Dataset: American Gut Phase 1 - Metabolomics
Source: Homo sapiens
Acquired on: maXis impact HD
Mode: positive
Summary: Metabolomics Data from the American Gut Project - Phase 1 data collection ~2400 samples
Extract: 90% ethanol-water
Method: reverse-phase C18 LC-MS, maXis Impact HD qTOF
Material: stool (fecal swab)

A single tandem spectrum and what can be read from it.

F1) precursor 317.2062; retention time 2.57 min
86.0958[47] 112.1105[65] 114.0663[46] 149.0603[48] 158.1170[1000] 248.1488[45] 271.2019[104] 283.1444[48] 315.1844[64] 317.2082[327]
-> Ion C15H29N2O5+, likely [M+H]+ of C15H28N2O5; structure open.
Peak assignments: 86.0958 C5H12N+ | 149.0603 C9H9O2+ | 158.1170 C8H16NO2+ | 248.1488 C11H22NO5+ (loss of C4H7N) | 271.2019 C14H27N2O3+ (loss of CH2O2) | 317.2082 C15H29N2O5+ (precursor)
Structure candidates for C15H28N2O5 [M+H]+, most likely first: CCC(C)C(NC(C)C(=O)NC(CC(C)C)C(=O)O)C(=O)O (in silico): 5% | CCC(C)C(NC(=O)C(NC(=O)C(C)O)C(C)CC)C(=O)O (in silico): 4% | CCC(C)C(NC(=O)C(C)NC(CC(C)C)C(=O)O)C(=O)O (in silico): 3% | something else: 88%
